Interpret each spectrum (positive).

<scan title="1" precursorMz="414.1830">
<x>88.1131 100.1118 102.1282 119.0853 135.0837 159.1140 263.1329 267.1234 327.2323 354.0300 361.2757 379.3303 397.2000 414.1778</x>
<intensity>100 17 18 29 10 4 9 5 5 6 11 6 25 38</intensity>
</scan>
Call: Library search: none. Formula: undetermined. Fragments with one fitting formula: 119.0853 C9H11+, 102.1282 C6H16N+, 100.1118 C6H14N+, 88.1131 C5H14N+. RT 0.8 min.

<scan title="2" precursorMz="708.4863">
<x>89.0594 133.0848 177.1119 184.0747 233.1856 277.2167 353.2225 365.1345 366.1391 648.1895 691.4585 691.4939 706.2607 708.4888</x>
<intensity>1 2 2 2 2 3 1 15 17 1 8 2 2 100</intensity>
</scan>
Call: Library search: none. Candidate ion formulas, none certain: C43H66NO7+ 0.29. Mass differences fit NH3 to 691.4585. Fragments with one fitting formula: 89.0594 C4H9O2+. RT 1.0 min.

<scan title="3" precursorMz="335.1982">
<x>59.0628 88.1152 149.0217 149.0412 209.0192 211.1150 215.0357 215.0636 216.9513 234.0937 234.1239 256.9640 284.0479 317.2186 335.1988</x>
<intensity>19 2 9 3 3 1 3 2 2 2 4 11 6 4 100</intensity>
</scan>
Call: Ion formula C18H32KO3+; adduct and structure open. This ion alone may not settle the call. RT 0.9 min.

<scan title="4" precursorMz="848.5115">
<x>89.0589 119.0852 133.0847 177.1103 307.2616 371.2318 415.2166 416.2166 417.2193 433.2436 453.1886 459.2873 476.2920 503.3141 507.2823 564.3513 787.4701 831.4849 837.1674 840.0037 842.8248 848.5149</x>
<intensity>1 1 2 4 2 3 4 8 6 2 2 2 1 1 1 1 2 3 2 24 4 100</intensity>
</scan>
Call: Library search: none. Formula: undetermined. Mass differences fit NH3 to 831.4849. Fragments with one fitting formula: 89.0589 C4H9O2+. RT 0.7 min.

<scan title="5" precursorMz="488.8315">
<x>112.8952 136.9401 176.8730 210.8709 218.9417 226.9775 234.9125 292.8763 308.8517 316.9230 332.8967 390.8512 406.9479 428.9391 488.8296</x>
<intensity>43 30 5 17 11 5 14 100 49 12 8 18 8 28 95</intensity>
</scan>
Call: Likely inorganic or metal-containing ion. RT 0.4 min.

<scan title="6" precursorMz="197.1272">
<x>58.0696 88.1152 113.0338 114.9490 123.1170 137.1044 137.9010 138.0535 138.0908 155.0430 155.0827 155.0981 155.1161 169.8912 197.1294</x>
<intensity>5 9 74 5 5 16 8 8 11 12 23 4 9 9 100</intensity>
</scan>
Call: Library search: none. Candidate ion formulas, none certain: C10H17N2O2+ 0.13. Mass differences fit C2H2O to 155.1161, C3H9N to 138.0535. Fragments with one fitting formula: 123.1170 C9H15+, 113.0338 C4H5N2O2+. RT 1.0 min.

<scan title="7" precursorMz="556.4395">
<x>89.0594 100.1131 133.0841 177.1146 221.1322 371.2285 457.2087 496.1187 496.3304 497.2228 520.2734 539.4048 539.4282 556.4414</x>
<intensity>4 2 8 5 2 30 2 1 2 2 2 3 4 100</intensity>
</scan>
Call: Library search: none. Formula: undetermined. Fragments with one fitting formula: 100.1131 C6H14N+, 89.0594 C4H9O2+. RT 0.7 min.

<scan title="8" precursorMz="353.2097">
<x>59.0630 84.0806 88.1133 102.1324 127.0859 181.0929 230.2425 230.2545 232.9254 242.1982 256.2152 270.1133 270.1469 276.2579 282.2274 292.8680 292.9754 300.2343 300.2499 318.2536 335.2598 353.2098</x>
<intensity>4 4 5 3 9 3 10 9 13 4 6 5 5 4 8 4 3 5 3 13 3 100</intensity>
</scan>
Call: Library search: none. Formula: undetermined. Fragments with one fitting formula: 88.1133 C5H14N+, 84.0806 C5H10N+. RT 0.9 min.

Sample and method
Species: Rattus norvegicus
Study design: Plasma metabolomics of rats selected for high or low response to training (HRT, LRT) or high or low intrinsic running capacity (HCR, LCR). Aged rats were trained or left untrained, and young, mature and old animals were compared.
Method: RP LC-QTOF
Material: plasma
Dataset: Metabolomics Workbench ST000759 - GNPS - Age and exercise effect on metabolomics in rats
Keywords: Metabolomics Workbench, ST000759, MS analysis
